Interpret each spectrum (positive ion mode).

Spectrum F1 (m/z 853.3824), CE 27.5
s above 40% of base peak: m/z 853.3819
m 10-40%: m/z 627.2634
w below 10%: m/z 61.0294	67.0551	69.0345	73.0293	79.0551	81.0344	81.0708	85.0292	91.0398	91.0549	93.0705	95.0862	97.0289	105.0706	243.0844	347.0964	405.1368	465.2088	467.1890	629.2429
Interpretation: Small ions: 105.0706 C8H9+, 97.0289 C5H5O2+, 95.0862 C7H11+, 93.0705 C7H9+, 91.0549 C7H7+, 85.0292 C4H5O2+. Possible markers: 91.0549 (benzyl or tropylium). Formula: undetermined. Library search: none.

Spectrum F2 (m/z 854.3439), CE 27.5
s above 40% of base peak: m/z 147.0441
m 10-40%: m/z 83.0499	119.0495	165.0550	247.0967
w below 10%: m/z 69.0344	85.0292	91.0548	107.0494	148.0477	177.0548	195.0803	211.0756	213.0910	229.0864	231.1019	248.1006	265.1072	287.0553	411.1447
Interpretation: Small ions: 91.0548 C7H7+, 83.0499 C5H7O+. Formula: undetermined. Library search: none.

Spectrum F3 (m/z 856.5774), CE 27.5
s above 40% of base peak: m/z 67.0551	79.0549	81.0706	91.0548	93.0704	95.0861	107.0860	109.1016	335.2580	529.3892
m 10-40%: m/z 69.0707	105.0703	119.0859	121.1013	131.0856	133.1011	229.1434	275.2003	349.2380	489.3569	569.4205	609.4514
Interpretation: Small ions: 133.1011 C10H13+, 131.0856 C10H11+, 121.1013 C9H13+, 119.0859 C9H11+, 109.1016 C8H13+, 107.0860 C8H11+, 105.0703 C8H9+, 95.0861 C7H11+, 93.0704 C7H9+, 91.0548 C7H7+, 81.0706 C6H9+, 79.0549 C6H7+. Possible markers: 91.0548 (benzyl or tropylium). Formula: undetermined. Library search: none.

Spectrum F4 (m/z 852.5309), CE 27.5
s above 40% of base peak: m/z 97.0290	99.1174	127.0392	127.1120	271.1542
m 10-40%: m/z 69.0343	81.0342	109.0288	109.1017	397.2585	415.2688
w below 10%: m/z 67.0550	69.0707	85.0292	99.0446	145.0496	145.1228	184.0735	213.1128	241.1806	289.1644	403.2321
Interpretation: Small ions: 127.1120 C8H15O+, 127.0392 C6H7O3+, 109.1017 C8H13+, 109.0288 C6H5O2+, 99.1174 C7H15+, 99.0446 C5H7O2+, 97.0290 C5H5O2+, 85.0292 C4H5O2+, 81.0342 C5H5O+. Formula: undetermined. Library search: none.

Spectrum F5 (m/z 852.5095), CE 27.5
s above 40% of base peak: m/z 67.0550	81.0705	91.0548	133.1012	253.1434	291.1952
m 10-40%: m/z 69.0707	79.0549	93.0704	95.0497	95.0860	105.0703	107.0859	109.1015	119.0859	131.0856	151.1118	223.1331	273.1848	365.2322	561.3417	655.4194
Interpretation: Likely formula C45H70O14 ([M+NH4]+, ion C45H74NO14+). Estimated probability 0.93.
Assigned peaks: m/z 67.0550 C5H7+; m/z 69.0707 C5H9+; m/z 79.0549 C6H7+; m/z 81.0705 C6H9+; m/z 91.0548 C7H7+; m/z 93.0704 C7H9+; m/z 95.0497 C6H7O+; m/z 95.0860 C7H11+; m/z 105.0703 C8H9+; m/z 107.0859 C8H11+; m/z 109.1015 C8H13+; m/z 119.0859 C9H11+; m/z 131.0856 C10H11+; m/z 133.1012 C10H13+; m/z 151.1118 C10H15O+; m/z 223.1331 C13H19O3+; m/z 253.1434 C14H21O4+; m/z 273.1848 C18H25O2+; m/z 365.2322 C21H33O5+

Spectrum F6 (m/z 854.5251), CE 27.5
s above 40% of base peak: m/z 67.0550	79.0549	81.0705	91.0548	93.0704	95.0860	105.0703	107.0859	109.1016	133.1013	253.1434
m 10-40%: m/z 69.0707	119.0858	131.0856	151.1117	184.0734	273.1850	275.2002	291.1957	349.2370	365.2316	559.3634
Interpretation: Small ions: 151.1117 C10H15O+, 133.1013 C10H13+, 131.0856 C10H11+, 119.0858 C9H11+, 109.1016 C8H13+, 107.0859 C8H11+, 105.0703 C8H9+, 95.0860 C7H11+, 93.0704 C7H9+, 91.0548 C7H7+, 81.0705 C6H9+, 79.0549 C6H7+. Possible markers: 91.0548 (benzyl or tropylium). Formula: undetermined. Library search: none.

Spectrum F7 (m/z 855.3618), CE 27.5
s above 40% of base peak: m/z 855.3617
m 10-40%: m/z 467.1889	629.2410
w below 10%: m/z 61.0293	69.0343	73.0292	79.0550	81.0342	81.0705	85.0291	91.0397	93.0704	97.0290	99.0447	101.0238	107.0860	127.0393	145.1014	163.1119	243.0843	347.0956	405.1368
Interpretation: Small ions: 163.1119 C11H15O+, 145.1014 C11H13+, 127.0393 C6H7O3+, 107.0860 C8H11+, 101.0238 C4H5O3+, 99.0447 C5H7O2+, 97.0290 C5H5O2+, 93.0704 C7H9+, 91.0397 C3H7O3+, 85.0291 C4H5O2+, 81.0705 C6H9+, 81.0342 C5H5O+, 79.0550 C6H7+. Formula: undetermined. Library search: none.

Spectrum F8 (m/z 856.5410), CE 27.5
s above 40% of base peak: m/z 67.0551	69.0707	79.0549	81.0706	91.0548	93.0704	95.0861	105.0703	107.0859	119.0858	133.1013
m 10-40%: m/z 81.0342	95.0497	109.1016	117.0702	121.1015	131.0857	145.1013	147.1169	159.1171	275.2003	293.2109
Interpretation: Small ions: 159.1171 C12H15+, 147.1169 C11H15+, 145.1013 C11H13+, 133.1013 C10H13+, 131.0857 C10H11+, 121.1015 C9H13+, 119.0858 C9H11+, 117.0702 C9H9+, 109.1016 C8H13+, 107.0859 C8H11+, 105.0703 C8H9+, 95.0861 C7H11+, 95.0497 C6H7O+, 93.0704 C7H9+, 91.0548 C7H7+, 81.0706 C6H9+, 81.0342 C5H5O+, 79.0549 C6H7+. Possible markers: 91.0548 (benzyl or tropylium). Formula: undetermined. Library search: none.

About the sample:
Organism listed for the study: Lygodium japonicum
MS platform: Q Exactive
Title: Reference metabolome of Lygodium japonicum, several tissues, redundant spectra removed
